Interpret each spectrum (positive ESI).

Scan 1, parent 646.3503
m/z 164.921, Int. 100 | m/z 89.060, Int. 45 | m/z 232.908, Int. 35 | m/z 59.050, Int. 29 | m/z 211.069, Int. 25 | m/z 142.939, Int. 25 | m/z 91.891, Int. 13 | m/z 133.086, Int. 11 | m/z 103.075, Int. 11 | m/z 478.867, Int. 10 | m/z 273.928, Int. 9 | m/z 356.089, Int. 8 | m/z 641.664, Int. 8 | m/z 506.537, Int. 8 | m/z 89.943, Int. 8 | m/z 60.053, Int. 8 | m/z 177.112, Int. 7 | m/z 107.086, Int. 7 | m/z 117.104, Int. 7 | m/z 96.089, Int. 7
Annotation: Low-mass fragments fit 133.086 C6H13O3+, 107.086 C8H11+, 103.075 C5H11O2+, 89.060 C4H9O2+, 59.050 C3H7O+. RT 352 s.

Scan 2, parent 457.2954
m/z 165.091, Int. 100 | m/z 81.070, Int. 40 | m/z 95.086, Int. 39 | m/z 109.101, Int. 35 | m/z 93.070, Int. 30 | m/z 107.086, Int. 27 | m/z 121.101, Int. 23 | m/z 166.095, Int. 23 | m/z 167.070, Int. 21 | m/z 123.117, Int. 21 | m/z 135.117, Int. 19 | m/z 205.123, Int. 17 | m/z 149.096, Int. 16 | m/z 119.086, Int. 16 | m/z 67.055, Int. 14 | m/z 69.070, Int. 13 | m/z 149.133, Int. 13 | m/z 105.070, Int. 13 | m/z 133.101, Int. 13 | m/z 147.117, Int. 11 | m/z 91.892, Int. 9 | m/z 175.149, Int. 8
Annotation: Best ion formula, uncertain: C28H41O5+. This scan alone may not settle the call. RT 366 s.
Peaks: m/z 67.055 C5H7+; m/z 69.070 C5H9+; m/z 81.070 C6H9+; m/z 93.070 C7H9+; m/z 95.086 C7H11+; m/z 105.070 C8H9+; m/z 107.086 C8H11+; m/z 109.101 C8H13+; m/z 119.086 C9H11+; m/z 121.101 C9H13+; m/z 123.117 C9H15+; m/z 133.101 C10H13+; m/z 135.117 C10H15+; m/z 147.117 C11H15+; m/z 149.096 C10H13O+; m/z 149.133 C11H17+; m/z 165.091 C10H13O2+; m/z 167.070 C9H11O3+; m/z 175.149 C13H19+; m/z 205.123 C13H17O2+

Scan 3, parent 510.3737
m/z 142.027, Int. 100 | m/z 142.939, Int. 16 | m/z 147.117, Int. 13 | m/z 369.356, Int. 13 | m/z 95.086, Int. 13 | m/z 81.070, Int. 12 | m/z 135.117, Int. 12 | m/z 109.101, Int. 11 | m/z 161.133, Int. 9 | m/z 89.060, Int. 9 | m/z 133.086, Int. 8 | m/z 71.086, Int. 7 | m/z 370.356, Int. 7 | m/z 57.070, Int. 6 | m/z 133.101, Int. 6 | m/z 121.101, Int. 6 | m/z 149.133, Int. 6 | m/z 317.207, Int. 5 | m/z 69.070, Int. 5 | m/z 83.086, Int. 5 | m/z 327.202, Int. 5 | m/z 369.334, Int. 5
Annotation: Likely CC(C)CCCC(C)C1CCC2C3CC=C4CC(OP(=O)(O)OCCN)CCC4(C)C3CCC12C or a close isomer (C29H52NO4P, [M+H]+). RT 368 s.
Peaks: m/z 57.070 C4H9+; m/z 69.070 C5H9+; m/z 71.086 C5H11+; m/z 81.070 C6H9+; m/z 83.086 C6H11+; m/z 95.086 C7H11+; m/z 109.101 C8H13+; m/z 121.101 C9H13+; m/z 133.101 C10H13+; m/z 135.117 C10H15+; m/z 142.027 C2H9NO4P+; m/z 147.117 C11H15+; m/z 149.133 C11H17+; m/z 161.133 C12H17+
Candidates for C29H52NO4P [M+H]+, with the chance of each: CC(C)CCCC(C)C1CCC2C3CC=C4CC(OP(=O)(O)OCCN)CCC4(C)C3CCC12C 0.37; other 0.63

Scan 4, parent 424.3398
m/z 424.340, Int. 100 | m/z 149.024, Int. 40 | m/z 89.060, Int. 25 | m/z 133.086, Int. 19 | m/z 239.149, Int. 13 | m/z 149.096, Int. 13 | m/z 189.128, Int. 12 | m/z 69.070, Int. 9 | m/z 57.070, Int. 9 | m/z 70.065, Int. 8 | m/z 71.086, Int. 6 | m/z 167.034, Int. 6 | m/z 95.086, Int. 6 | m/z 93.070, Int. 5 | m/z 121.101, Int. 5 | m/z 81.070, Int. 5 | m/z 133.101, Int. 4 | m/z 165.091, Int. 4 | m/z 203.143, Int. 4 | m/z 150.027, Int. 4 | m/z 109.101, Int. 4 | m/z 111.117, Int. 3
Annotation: Low-mass fragments fit 165.091 C10H13O2+, 149.096 C10H13O+, 133.101 C10H13+, 133.086 C6H13O3+, 121.101 C9H13+, 111.117 C8H15+, 109.101 C8H13+, 95.086 C7H11+, 93.070 C7H9+, 89.060 C4H9O2+, 81.070 C6H9+, 71.086 C5H11+, 70.065 C4H8N+, 69.070 C5H9+, 57.070 C4H9+. RT 373 s.

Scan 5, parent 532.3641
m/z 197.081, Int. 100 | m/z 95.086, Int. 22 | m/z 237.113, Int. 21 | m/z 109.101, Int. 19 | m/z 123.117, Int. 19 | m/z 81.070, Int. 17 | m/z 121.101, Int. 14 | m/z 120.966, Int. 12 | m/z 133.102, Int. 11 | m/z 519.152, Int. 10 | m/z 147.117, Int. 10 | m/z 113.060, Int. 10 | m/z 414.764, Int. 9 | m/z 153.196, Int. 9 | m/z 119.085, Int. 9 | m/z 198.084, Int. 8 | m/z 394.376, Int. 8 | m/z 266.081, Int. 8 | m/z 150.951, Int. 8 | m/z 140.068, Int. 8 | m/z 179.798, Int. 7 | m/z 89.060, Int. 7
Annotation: Best ion formula, uncertain: C31H50NO6+. RT 382 s.
Peaks: m/z 81.070 C6H9+; m/z 95.086 C7H11+; m/z 109.101 C8H13+; m/z 113.060 C6H9O2+; m/z 119.085 C9H11+; m/z 121.101 C9H13+; m/z 123.117 C9H15+; m/z 133.102 C10H13+; m/z 147.117 C11H15+; m/z 197.081 C10H13O4+; m/z 237.113 C13H17O4+; m/z 266.081 C16H12NO3+

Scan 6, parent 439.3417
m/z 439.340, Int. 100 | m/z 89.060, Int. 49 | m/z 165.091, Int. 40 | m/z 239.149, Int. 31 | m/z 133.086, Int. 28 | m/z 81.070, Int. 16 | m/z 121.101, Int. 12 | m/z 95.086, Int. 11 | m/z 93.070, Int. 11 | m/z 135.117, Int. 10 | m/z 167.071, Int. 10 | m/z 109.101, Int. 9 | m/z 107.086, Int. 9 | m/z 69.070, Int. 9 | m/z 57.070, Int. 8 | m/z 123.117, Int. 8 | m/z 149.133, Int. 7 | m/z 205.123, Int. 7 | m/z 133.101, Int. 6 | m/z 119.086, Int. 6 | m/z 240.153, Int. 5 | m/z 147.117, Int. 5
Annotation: Low-mass fragments fit 167.071 C9H11O3+, 165.091 C10H13O2+, 149.133 C11H17+, 147.117 C11H15+, 135.117 C10H15+, 133.101 C10H13+, 133.086 C6H13O3+, 123.117 C9H15+, 121.101 C9H13+, 119.086 C9H11+, 109.101 C8H13+, 107.086 C8H11+, 95.086 C7H11+, 93.070 C7H9+, 89.060 C4H9O2+, 81.070 C6H9+, 69.070 C5H9+, 57.070 C4H9+. RT 388 s.

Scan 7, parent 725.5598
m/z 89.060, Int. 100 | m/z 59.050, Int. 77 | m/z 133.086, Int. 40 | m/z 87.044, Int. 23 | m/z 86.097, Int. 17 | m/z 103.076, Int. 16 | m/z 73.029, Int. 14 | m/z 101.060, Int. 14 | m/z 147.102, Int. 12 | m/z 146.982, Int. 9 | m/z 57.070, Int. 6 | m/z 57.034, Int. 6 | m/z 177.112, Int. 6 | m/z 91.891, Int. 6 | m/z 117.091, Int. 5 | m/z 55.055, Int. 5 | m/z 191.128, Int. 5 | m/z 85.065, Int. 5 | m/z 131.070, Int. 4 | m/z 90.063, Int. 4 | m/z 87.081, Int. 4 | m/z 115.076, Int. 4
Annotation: Low-mass fragments fit 147.102 C7H15O3+, 133.086 C6H13O3+, 117.091 C6H13O2+, 103.076 C5H11O2+, 101.060 C5H9O2+, 89.060 C4H9O2+, 87.044 C4H7O2+, 86.097 C5H12N+, 73.029 C3H5O2+, 59.050 C3H7O+, 57.070 C4H9+, 57.034 C3H5O+. RT 392 s.

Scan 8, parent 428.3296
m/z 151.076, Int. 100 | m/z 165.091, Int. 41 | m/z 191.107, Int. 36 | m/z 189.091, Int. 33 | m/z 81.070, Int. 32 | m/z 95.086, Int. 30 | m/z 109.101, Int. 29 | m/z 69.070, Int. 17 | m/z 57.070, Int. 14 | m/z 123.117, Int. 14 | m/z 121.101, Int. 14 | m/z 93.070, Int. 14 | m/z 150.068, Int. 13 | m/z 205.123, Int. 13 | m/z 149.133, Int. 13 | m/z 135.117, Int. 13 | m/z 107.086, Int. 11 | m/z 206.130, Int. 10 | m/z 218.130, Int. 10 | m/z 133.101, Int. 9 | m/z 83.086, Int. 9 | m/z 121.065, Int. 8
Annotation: Low-mass fragments fit 165.091 C10H13O2+, 151.076 C9H11O2+, 149.133 C11H17+, 135.117 C10H15+, 133.101 C10H13+, 123.117 C9H15+, 121.101 C9H13+, 121.065 C8H9O+, 109.101 C8H13+, 107.086 C8H11+, 95.086 C7H11+, 93.070 C7H9+, 83.086 C6H11+, 81.070 C6H9+, 69.070 C5H9+, 57.070 C4H9+. Candidate ion formulas, none certain: C24H47NO3P+ 0.44. RT 419 s.

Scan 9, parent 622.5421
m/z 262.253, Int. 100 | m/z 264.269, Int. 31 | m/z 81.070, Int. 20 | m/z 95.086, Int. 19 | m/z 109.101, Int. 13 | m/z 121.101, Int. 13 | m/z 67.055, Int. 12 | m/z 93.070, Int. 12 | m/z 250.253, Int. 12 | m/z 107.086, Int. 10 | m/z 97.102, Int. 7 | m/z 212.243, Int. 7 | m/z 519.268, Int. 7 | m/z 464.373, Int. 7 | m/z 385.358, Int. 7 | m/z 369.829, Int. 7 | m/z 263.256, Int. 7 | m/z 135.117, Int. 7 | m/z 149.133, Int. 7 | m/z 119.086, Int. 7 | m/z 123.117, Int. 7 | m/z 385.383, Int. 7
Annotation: Best ion formula, uncertain: C38H72NO5+. RT 461 s.
Peaks: m/z 67.055 C5H7+; m/z 81.070 C6H9+; m/z 93.070 C7H9+; m/z 95.086 C7H11+; m/z 97.102 C7H13+; m/z 107.086 C8H11+; m/z 109.101 C8H13+; m/z 119.086 C9H11+; m/z 121.101 C9H13+; m/z 123.117 C9H15+; m/z 135.117 C10H15+; m/z 149.133 C11H17+; m/z 250.253 C17H32N+; m/z 262.253 C18H32N+; m/z 264.269 C18H34N+; m/z 385.383 C28H49+; m/z 464.373 C28H50NO4+

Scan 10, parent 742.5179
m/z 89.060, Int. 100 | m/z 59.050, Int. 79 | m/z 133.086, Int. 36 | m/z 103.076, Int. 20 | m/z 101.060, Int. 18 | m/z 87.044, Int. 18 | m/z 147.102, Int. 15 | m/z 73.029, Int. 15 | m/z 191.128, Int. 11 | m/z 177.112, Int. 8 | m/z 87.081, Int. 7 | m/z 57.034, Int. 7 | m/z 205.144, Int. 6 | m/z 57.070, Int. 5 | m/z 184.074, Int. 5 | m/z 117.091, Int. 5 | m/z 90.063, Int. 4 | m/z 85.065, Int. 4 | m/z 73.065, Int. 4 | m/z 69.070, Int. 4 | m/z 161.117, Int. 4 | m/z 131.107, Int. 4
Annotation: Low-mass fragments fit 147.102 C7H15O3+, 133.086 C6H13O3+, 103.076 C5H11O2+, 101.060 C5H9O2+, 89.060 C4H9O2+, 87.081 C5H11O+, 87.044 C4H7O2+, 73.029 C3H5O2+, 59.050 C3H7O+, 57.070 C4H9+, 57.034 C3H5O+. RT 488 s.

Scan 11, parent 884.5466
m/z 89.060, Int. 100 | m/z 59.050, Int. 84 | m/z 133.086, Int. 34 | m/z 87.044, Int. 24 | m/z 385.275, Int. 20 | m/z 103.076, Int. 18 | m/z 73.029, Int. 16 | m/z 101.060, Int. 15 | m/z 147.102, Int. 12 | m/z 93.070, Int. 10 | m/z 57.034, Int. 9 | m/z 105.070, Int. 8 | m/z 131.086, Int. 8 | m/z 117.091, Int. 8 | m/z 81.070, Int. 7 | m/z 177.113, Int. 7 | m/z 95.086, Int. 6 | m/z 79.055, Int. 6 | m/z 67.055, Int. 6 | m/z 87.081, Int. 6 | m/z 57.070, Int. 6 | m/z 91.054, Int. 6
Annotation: Low-mass fragments fit 147.102 C7H15O3+, 133.086 C6H13O3+, 131.086 C10H11+, 117.091 C6H13O2+, 105.070 C8H9+, 103.076 C5H11O2+, 101.060 C5H9O2+, 95.086 C7H11+, 93.070 C7H9+, 91.054 C7H7+, 89.060 C4H9O2+, 87.081 C5H11O+, 87.044 C4H7O2+, 81.070 C6H9+, 79.055 C6H7+, 73.029 C3H5O2+, 67.055 C5H7+, 59.050 C3H7O+, 57.070 C4H9+, 57.034 C3H5O+. RT 488 s.

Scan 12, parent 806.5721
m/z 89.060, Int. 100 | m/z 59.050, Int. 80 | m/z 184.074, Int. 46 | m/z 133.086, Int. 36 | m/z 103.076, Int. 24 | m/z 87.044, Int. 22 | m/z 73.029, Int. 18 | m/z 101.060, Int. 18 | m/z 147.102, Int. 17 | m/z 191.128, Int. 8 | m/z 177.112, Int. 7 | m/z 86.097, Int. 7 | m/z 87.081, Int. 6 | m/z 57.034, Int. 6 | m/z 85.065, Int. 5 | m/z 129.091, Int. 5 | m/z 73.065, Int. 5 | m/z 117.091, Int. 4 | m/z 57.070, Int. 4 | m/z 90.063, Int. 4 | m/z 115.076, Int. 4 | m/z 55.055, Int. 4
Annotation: Low-mass fragments fit 147.102 C7H15O3+, 133.086 C6H13O3+, 103.076 C5H11O2+, 101.060 C5H9O2+, 89.060 C4H9O2+, 87.081 C5H11O+, 87.044 C4H7O2+, 86.097 C5H12N+, 85.065 C5H9O+, 73.029 C3H5O2+, 59.050 C3H7O+, 57.034 C3H5O+. RT 488 s.

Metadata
Organism: Mus musculus
Acquired on: Q Exactive
Preparation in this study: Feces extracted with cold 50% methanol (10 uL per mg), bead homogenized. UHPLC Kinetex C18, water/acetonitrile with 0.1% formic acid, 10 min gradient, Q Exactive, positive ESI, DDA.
Material: feces
Method: C18 positive mode DDA Q Exactive
Project: Maternal Infant Mouse Antibiotics
MassIVE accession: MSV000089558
